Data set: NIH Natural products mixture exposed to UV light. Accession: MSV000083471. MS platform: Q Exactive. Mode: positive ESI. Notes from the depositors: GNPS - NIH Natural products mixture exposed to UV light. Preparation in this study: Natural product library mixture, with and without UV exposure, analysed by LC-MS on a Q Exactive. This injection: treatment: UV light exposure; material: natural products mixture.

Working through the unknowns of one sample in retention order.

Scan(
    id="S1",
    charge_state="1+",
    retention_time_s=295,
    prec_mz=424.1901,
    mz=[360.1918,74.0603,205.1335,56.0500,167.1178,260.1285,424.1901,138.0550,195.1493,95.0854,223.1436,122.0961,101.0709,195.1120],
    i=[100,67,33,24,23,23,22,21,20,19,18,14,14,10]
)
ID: Ion formula probably C20H30N3O5S+. Confidence 0.54.
Peak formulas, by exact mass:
  56.0500 = C3H6N+
  74.0603 = C3H8NO+
  95.0854 = C7H11+
  101.0709 = C4H9N2O+
  122.0961 = C8H12N+
  138.0550 = C7H8NO2+
  167.1178 = C9H15N2O+
  195.1120 = C10H15N2O2+
  195.1493 = C11H19N2O+
  205.1335 = C12H17N2O+
  223.1436 = C12H19N2O2+
  260.1285 = C15H18NO3+
  360.1918 = C19H26N3O4+
  424.1901 = C20H30N3O5S+ (precursor)

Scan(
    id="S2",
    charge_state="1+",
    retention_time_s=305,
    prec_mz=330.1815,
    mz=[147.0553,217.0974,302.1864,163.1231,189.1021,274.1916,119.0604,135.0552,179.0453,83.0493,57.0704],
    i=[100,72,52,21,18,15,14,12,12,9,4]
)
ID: Ion formula probably C18H24N3O3+. Confidence 0.60.
Structure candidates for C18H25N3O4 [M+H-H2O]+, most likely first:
  CCC(C)C(NC(=O)N1c2ccccc2NC(=O)C1C(C)C)C(=O)O: 18%
  CC(C)CC(NC(=O)N1c2ccccc2NC(=O)C1C(C)C)C(=O)O: 5%
  other: 77%
Peak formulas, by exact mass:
  57.0704 = C4H9+
  83.0493 = C5H7O+
  119.0604 = C7H7N2+
  135.0552 = C7H7N2O+
  147.0553 = C8H7N2O+
  163.1231 = C10H15N2+
  179.0453 = C8H7N2O3+
  189.1021 = C11H13N2O+
  217.0974 = C12H13N2O2+
  274.1916 = C16H24N3O+
  302.1864 = C17H24N3O2+

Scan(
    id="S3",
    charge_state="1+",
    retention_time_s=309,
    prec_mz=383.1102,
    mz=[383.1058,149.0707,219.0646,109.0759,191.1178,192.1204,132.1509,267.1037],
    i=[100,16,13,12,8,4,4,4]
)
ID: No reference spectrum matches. Ranked ion formulas (unconfirmed): C17H15N6O5+ (70% of fragment height). Small ions: 109.0759 C6H9N2+.

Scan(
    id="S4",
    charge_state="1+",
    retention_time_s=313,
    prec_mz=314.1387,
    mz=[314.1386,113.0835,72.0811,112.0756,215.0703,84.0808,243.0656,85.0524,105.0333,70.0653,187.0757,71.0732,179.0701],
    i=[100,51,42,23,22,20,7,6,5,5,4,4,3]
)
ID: Tentatively O=C(COc1ccc2c3c(c(=O)oc2c1)CCC3)N1CCCC1 (C18H19NO4, [M+H]+). Class: Coumarins and derivatives. Confidence 0.52.
Structure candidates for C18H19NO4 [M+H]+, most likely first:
  O=C(COc1ccc2c3c(c(=O)oc2c1)CCC3)N1CCCC1: 52%
  other: 48%
Peak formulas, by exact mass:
  70.0653 = C4H8N+
  72.0811 = C4H10N+
  84.0808 = C5H10N+
  105.0333 = C7H5O+
  112.0756 = C6H10NO+
  179.0701 = C10H11O3+
  187.0757 = C12H11O2+
  215.0703 = C13H11O3+
  243.0656 = C14H11O4+
  314.1386 = C18H20NO4+ (precursor)

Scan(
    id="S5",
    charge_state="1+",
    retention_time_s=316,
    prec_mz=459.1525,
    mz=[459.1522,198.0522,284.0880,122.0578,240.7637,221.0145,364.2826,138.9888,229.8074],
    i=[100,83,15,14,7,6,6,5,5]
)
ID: Ion formula probably C24H24N2NaO6+. This ion alone may not settle the call. Confidence 0.62.
Peak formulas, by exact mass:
  122.0578 = C5H9NNaO+
  198.0522 = C10H9NNaO2+
  459.1522 = C24H24N2NaO6+ (precursor)

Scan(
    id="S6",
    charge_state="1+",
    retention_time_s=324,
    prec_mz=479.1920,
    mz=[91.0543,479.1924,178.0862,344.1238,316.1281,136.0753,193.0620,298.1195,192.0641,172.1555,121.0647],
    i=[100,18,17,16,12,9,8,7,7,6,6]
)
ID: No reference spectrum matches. Formula: undetermined. Small ions: 172.1555 C7H18N5+, 136.0753 C8H10NO+, 121.0647 C8H9O+, 91.0543 C7H7+.

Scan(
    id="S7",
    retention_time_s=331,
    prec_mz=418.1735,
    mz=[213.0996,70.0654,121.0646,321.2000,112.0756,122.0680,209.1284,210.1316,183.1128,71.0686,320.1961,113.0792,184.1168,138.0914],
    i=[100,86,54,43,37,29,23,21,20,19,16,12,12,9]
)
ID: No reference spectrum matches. Formula: undetermined. Losses from the precursor: H3PO4 to 320.1961. Small ions: 138.0914 C8H12NO+, 121.0646 C8H9O+, 112.0756 C6H10NO+, 70.0654 C4H8N+.

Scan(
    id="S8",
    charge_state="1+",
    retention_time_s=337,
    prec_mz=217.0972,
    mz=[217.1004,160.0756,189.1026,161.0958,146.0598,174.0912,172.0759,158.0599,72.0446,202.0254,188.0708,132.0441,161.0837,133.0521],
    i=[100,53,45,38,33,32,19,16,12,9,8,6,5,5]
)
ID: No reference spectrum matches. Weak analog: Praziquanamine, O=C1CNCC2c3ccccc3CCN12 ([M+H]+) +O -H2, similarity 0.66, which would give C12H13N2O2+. Ranked ion formulas (unconfirmed): C12H13N2O2+ (85% of fragment height). Top candidate: [M+H]+ of C12H12N2O2. Assuming C12H13N2O2+: peaks explained: 189.1026 C11H13N2O+, 188.0708 C11H10NO2+, 174.0912 C11H12NO+, 172.0759 C11H10NO+, 161.0958 C11H13O+, 160.0756 C10H10NO+, 158.0599 C10H8NO+, 146.0598 C9H8NO+, 132.0441 C8H6NO+, 72.0446 C3H6NO+. Losses from the precursor: CO to 189.1026, HNCO to 174.0912, CH3NO to 172.0759.

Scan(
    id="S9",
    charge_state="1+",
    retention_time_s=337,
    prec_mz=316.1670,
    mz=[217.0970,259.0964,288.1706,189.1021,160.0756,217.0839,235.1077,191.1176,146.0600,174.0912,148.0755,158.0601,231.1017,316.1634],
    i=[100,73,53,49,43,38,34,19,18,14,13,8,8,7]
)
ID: Tentatively CC(C)C(NC(=O)N1CC2CC(C1)c1cccc(=O)n1C2)C(=O)O or a related isomer (C17H23N3O4, [M+H-H2O]+). Class: Lupin alkaloids. Confidence 0.52.
Structure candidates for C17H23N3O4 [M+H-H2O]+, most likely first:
  CC(C)C(NC(=O)N1CC2CC(C1)c1cccc(=O)n1C2)C(=O)O: 45%
  other: 55%
Peak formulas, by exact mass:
  146.0600 = C9H8NO+
  148.0755 = C9H10NO+
  158.0601 = C10H8NO+
  160.0756 = C10H10NO+
  174.0912 = C11H12NO+
  189.1021 = C11H13N2O+
  191.1176 = C11H15N2O+
  217.0839 = C11H11N3O2+•
  217.0970 = C12H13N2O2+
  231.1017 = C14H15O3+
  235.1077 = C12H15N2O3+
  288.1706 = C16H22N3O2+
  316.1634 = C17H22N3O3+ (precursor)

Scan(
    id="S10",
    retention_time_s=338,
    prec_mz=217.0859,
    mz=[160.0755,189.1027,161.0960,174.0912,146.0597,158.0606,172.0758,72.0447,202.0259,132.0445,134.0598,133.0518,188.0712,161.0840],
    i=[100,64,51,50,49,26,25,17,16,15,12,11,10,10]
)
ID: The ion is C13H13O3+. A better scan would help confirm this. Some main peaks are unassigned, so the spectrum may be mixed.

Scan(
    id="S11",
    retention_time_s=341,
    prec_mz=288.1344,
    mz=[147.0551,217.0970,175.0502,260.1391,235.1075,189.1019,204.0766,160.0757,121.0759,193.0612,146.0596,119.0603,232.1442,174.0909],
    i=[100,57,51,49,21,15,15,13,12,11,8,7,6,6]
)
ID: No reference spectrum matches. Ranked ion formulas (unconfirmed): C15H18N3O3+ (97% of fragment height). Top candidate: [M+H]+ of C15H17N3O3. Assuming C15H18N3O3+: assigned ions: 260.1391 C14H18N3O2+, 235.1075 C12H15N2O3+, 232.1442 C13H18N3O+, 217.0970 C12H13N2O2+, 204.0766 C10H10N3O2+, 193.0612 C9H9N2O3+, 189.1019 C11H13N2O+, 175.0502 C9H7N2O2+, 174.0909 C11H12NO+, 160.0757 C10H10NO+, 147.0551 C8H7N2O+, 146.0596 C9H8NO+, 121.0759 C7H9N2+, 119.0603 C7H7N2+. Losses from the precursor: CO to 260.1391.

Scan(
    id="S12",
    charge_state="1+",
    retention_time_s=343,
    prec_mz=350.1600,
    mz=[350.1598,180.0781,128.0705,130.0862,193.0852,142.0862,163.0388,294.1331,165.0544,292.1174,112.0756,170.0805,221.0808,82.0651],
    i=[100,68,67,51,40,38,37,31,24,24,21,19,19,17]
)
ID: Ion formula probably C18H24NO6+. Confidence 0.60.
Peak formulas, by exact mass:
  82.0651 = C5H8N+
  112.0756 = C6H10NO+
  128.0705 = C6H10NO2+
  130.0862 = C6H12NO2+
  142.0862 = C7H12NO2+
  163.0388 = C9H7O3+
  165.0544 = C9H9O3+
  170.0805 = C8H12NO3+
  180.0781 = C10H12O3+•
  193.0852 = C11H13O3+
  221.0808 = C12H13O4+
  292.1174 = C15H18NO5+
  294.1331 = C15H20NO5+
  350.1598 = C18H24NO6+ (precursor)

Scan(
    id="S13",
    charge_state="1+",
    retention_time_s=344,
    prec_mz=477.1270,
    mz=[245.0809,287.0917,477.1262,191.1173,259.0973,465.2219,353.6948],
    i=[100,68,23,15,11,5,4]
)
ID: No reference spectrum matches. Ranked ion formulas (unconfirmed): C23H22N2NaO8+ (77% of fragment height). Top candidate: [M+Na]+ of C23H22N2O8. Assuming C23H22N2NaO8+: fragment formulas: 287.0917 C16H15O5+, 259.0973 C15H15O4+, 245.0809 C14H13O4+, 191.1173 C11H15N2O+.

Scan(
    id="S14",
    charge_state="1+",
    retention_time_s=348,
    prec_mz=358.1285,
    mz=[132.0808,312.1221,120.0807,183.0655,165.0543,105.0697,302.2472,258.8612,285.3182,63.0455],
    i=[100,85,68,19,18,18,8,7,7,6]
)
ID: Tentatively CC(=O)Oc1ccc(OCC(=O)NC(Cc2ccccc2)C(=O)O)cc1 or a related isomer (C19H19NO6, [M+H]+). Class: Carboxylic acids and derivatives. Confidence 0.53.
Structure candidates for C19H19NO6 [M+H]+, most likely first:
  CC(=O)Oc1ccc(OCC(=O)NC(Cc2ccccc2)C(=O)O)cc1: 24%
  COC(=O)c1ccc(OCC(=O)NC(Cc2ccccc2)C(=O)O)cc1 (in silico): 4%
  O=C(O)Cc1ccc(OCC(=O)NC(Cc2ccccc2)C(=O)O)cc1 (in silico): 3%
  other: 69%
Peak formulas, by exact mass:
  105.0697 = C8H9+
  120.0807 = C8H10N+
  132.0808 = C9H10N+
  165.0543 = C9H9O3+
  183.0655 = C9H11O4+
  312.1221 = C18H18NO4+

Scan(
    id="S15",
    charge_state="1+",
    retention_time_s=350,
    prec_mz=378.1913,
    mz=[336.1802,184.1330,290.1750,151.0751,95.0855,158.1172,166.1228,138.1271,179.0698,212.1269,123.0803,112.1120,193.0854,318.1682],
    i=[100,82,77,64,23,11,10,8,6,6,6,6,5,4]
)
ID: Ion C20H28NO6+, likely [M+H]+ of C20H27NO6; structure open. Confidence 0.82.
Peak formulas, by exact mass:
  95.0855 = C7H11+
  112.1120 = C7H14N+
  123.0803 = C8H11O+
  138.1271 = C9H16N+
  151.0751 = C9H11O2+
  158.1172 = C8H16NO2+
  166.1228 = C10H16NO+
  179.0698 = C10H11O3+
  184.1330 = C10H18NO2+
  193.0854 = C11H13O3+
  290.1750 = C17H24NO3+
  336.1802 = C18H26NO5+
